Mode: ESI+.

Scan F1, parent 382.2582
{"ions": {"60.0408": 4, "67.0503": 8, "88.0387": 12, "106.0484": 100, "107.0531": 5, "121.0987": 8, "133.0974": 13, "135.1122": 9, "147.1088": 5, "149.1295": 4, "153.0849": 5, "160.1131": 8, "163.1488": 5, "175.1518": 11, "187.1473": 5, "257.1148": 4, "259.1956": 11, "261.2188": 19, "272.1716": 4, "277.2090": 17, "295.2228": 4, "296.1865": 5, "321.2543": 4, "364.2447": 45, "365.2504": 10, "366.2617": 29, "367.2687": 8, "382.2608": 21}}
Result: Likely formula C21H35NO5 ([M+H]+, ion C21H36NO5+). Likely class: Carboxylic acids and derivatives. Confidence 0.83.
Peak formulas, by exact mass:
  88.0387 = C3H6NO2+
  106.0484 = C3H8NO3+
  187.1473 = C14H19+ loss of C7H17NO5
  261.2188 = C18H29O+ loss of C3H7NO4
  295.2228 = C18H31O3+ loss of C3H5NO2
  364.2447 = C21H34NO4+ loss of H2O

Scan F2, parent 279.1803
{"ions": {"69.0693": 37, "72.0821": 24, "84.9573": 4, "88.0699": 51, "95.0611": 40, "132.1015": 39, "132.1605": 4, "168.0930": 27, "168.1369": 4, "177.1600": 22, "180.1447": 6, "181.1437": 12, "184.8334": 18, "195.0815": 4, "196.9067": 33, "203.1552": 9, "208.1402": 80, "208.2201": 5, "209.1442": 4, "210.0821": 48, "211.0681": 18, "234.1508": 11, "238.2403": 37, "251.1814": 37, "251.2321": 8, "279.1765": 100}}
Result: Small ions: 168.1369 C10H18NO+, 132.1015 C6H14NO2+, 69.0693 C5H9+. No confident formula. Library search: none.

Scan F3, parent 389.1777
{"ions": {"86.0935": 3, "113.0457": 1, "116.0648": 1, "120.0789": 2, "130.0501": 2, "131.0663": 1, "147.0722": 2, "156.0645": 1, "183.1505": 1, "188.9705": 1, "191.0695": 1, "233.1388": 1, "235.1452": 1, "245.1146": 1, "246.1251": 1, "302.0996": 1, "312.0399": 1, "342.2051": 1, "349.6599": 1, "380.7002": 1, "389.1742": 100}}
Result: Small ions: 156.0645 C7H10NO3+, 120.0789 C8H10N+. Possible markers: 120.0789 (phenylalanine immonium). No confident formula. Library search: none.

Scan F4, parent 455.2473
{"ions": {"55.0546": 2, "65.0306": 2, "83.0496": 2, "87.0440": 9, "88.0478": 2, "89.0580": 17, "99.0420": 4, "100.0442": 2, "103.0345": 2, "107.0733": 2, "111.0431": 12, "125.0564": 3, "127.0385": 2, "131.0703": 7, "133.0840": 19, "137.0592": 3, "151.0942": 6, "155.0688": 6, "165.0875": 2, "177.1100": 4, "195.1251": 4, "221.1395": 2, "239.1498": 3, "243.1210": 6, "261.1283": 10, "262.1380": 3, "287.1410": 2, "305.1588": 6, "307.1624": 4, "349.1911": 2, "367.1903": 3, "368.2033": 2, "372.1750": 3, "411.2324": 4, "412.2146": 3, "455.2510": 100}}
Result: Small ions: 137.0592 C8H9O2+, 127.0385 C6H7O3+, 89.0580 C4H9O2+, 87.0440 C4H7O2+, 55.0546 C4H7+. Possible markers: 89.0580 (polyethylene glycol unit). No confident formula. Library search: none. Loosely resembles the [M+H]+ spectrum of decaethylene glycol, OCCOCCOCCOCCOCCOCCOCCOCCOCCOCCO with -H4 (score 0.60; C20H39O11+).

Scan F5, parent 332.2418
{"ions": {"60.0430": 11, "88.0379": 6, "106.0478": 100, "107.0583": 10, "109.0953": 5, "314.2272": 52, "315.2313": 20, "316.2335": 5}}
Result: Small ions: 106.0478 C3H8NO3+, 88.0379 C3H6NO2+, 60.0430 C2H6NO+. No confident formula. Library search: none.

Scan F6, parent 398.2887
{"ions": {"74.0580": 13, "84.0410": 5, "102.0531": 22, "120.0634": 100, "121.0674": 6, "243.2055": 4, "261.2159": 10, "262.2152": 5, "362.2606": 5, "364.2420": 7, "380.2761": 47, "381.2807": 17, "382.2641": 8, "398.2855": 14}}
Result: Precursor loses H2O to 380.2761. Small ions: 120.0634 C4H10NO3+, 102.0531 C4H8NO2+. No confident formula. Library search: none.

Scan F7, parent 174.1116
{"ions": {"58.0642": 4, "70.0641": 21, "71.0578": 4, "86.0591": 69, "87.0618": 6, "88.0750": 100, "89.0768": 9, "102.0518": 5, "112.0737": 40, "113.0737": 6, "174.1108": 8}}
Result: Likely formula C8H15NO3 ([M+H]+, ion C8H16NO3+). Confidence 0.84.
Peak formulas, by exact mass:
  58.0642 = C3H8N+ loss of C5H8O3
  70.0641 = C4H8N+ loss of C4H8O3
  86.0591 = C4H8NO+ loss of C4H8O2
  88.0750 = C4H10NO+ loss of C4H6O2
  112.0737 = C6H10NO+ loss of C2H6O2
  174.1108 = C8H16NO3+ (precursor)

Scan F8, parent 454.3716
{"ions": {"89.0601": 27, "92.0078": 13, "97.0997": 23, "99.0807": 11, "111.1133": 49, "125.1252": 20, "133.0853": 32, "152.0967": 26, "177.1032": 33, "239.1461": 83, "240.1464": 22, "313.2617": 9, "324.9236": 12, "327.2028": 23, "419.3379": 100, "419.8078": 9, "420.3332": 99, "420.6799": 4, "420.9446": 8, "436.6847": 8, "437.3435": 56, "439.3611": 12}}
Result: Precursor loses NH3 to 437.3435. Small ions: 133.0853 C6H13O3+, 97.0997 C7H13+. Possible markers: 133.0853 (polyethylene glycol unit). No confident formula. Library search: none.

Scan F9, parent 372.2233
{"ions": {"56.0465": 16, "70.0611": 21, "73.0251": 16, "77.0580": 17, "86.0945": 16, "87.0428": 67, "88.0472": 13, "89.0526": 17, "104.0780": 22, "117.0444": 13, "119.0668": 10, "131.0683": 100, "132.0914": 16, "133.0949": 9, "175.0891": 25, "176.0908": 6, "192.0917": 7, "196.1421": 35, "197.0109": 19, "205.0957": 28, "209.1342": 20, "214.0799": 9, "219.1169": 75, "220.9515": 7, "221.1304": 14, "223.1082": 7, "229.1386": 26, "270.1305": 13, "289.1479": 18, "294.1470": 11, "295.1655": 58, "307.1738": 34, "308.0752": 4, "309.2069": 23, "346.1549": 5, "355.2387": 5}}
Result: Small ions: 133.0949 C5H13N2O2+, 87.0428 C4H7O2+, 86.0945 C5H12N+, 77.0580 C3H9O2+. Possible markers: 86.0945 (leucine or isoleucine immonium). No confident formula. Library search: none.

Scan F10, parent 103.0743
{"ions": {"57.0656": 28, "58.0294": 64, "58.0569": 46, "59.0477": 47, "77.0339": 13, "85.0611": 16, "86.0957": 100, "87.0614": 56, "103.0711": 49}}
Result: Small ions: 59.0477 C3H7O+. No confident formula. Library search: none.

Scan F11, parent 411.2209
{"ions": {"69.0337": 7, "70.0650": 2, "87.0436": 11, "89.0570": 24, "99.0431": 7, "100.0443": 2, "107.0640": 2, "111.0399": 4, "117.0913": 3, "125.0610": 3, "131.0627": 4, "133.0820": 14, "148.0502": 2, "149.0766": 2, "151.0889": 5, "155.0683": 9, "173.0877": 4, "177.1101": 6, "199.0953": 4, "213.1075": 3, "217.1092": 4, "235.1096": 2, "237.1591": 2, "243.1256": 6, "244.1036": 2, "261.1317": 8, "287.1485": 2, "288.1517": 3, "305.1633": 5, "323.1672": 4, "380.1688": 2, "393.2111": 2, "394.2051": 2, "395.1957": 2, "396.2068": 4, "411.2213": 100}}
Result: Likely formula C18H34O10 ([M+H]+, ion C18H35O10+).

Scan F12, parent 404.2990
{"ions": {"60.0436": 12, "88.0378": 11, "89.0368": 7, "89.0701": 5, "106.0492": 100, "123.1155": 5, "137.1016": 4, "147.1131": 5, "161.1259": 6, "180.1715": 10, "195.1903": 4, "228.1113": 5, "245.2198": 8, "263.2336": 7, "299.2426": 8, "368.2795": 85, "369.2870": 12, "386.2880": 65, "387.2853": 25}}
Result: Small ions: 123.1155 C9H15+, 106.0492 C3H8NO3+, 88.0378 C3H6NO2+, 60.0436 C2H6NO+. No confident formula. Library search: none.

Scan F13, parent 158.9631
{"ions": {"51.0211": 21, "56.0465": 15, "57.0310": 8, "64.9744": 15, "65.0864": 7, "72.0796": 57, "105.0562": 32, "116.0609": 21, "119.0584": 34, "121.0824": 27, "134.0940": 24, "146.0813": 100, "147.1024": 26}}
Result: No confident formula. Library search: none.

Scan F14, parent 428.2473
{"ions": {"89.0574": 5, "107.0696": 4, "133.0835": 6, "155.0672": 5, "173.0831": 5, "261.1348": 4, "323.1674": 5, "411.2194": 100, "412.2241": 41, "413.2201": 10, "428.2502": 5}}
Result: Likely formula C18H34O10 ([M+NH4]+, ion C18H38NO10+). Confidence 0.82.
Ranked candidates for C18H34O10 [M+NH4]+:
  OCCOCCOCCOCCOCCOC1COC2C(OCCO)COC12 (in silico) (7%)
  OCCOCCOCCOCCOCCOCCOC1COC2C(O)COC12 (in silico) (5%)
  not listed (88%)
Peak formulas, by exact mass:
  107.0696 = C4H11O3+
  133.0835 = C6H13O3+
  323.1674 = C14H27O8+ loss of C4H11NO2
  411.2194 = C18H35O10+ loss of NH3

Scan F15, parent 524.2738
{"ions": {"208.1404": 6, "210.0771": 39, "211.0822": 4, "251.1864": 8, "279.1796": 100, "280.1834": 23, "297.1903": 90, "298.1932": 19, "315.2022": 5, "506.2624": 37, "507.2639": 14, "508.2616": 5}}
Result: Formula candidates: C29H38N3O6+ 0.67; C24H43N3NaO6S+ 0.21. If right, neutral C29H37N3O6, [M+H]+. Assuming C29H38N3O6+: fragment formulas: 506.2624 C29H36N3O5+, 315.2022 C19H27N2O2+. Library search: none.

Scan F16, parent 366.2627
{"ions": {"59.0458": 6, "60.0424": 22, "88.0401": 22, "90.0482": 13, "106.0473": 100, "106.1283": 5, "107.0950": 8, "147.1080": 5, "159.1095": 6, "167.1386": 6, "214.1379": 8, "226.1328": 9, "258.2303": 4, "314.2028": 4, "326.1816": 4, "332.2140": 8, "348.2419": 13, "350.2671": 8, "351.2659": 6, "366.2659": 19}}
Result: The ion is C21H36NO4+. Another ion of the same compound would help confirm this. Some main peaks are unassigned, so the spectrum may be mixed.
